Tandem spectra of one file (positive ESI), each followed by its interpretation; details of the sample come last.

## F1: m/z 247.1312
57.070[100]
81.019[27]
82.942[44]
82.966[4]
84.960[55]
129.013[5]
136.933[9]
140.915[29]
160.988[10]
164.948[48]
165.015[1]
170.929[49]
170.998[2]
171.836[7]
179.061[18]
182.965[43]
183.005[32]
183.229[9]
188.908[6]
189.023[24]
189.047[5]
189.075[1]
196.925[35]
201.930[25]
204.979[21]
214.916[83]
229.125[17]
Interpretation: Best ion formula, uncertain: C13H20NaO3+. Another ion of the same compound would help confirm this. Much of the strong signal is not assigned to this ion. RT = 14.5 min

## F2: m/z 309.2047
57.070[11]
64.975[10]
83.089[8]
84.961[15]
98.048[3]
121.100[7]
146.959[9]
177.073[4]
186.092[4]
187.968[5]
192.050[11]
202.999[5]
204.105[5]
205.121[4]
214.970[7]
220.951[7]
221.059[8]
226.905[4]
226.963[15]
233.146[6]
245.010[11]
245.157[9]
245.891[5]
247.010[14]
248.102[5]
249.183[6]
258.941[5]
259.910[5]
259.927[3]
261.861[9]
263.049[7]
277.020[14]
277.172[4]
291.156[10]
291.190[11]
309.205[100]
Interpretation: Losses from the precursor: C2H4O2 to 249.183. No formula scored well. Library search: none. RT = 14.5 min

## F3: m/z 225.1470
55.053[34] C4H7+
68.982[15]
71.050[25] C4H7O+
71.083[18]
79.055[16] C6H7+
81.070[53] C6H9+
81.112[1]
84.958[7]
85.065[20] C5H9O+
88.951[21]
89.000[1]
93.072[1]
109.066[81] C7H9O+
109.115[2]
119.085[9] C9H11+
123.113[9]
127.075[100] C7H11O2+ (C6H10O lost)
127.117[3]
128.945[4]
130.013[7]
141.022[3]
155.070[57] C8H11O3+ (C5H10 lost)
155.100[2]
161.911[15]
162.956[8]
168.983[9]
176.958[8]
176.985[2]
179.076[10]
192.914[9]
192.981[16]
193.159[3]
209.031[11]
225.150[35] precursor
Interpretation: Best ion formula, uncertain: C13H21O3+. This scan alone may not settle the call. (p = 0.82). RT = 14.5 min.
Structure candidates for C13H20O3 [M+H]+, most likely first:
  4-[(3S)-1,4-dioxaspiro[4.5]decan-3-yl]cyclopent-2-en-1-ol, OC1C=CC(C2COC3(CCCCC3)O2)C1 (10%)
  C1=CCC(C2COC3(CCCCC3)O2)OC1 (4%)
  1-[(3S)-1,4-dioxaspiro[4.5]decan-3-yl]pent-4-en-2-one, C=CCC(=O)CC1COC2(CCCCC2)O1 (4%)
  2-[(3S)-1,4-dioxaspiro[4.5]decan-3-yl]pent-4-enal, C=CCC(C=O)C1COC2(CCCCC2)O1 (4%)
  other (78%)

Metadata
Acquired on: 6545 Q-TOF LC/MS
Study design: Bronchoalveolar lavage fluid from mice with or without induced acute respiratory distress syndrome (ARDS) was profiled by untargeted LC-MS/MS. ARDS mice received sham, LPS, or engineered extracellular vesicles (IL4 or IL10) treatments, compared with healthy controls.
Run details: run type: blank
Title: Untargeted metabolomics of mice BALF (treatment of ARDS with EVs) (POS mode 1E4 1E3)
Keywords: BALF, Mouse, ARDS, lung inflammation, Extracellular vesicles
